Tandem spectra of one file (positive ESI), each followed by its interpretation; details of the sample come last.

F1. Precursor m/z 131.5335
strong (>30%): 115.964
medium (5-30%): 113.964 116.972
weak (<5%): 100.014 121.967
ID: Reads as inorganic or metal-containing ion. Observed at 455 s.

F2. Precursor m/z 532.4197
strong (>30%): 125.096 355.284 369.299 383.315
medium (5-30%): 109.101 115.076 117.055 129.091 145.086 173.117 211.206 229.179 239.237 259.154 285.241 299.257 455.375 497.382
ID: By mass alone: 173.117 C9H17O3+, 145.086 C7H13O3+, 129.091 C7H13O2+, 125.096 C8H13O+, 117.055 C5H9O3+, 115.076 C6H11O2+, 109.101 C8H13+. Observed at 456 s.

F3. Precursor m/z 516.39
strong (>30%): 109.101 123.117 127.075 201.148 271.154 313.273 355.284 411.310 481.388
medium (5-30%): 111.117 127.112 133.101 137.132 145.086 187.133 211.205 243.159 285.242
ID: By mass alone: 145.086 C7H13O3+, 137.132 C10H17+, 133.101 C10H13+, 127.112 C8H15O+, 127.075 C7H11O2+, 123.117 C9H15+, 111.117 C8H15+, 109.101 C8H13+. Observed at 457 s.

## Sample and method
The study covers: Homo sapiens, Felis catus
Mass spectrometer: qExactive
Study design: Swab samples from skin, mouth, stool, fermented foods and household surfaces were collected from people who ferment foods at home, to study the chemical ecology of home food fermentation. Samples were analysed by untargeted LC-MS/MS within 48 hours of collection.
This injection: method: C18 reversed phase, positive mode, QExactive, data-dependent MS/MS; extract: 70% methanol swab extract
Data set: Fermentation Festival Samples GNPS
Accession: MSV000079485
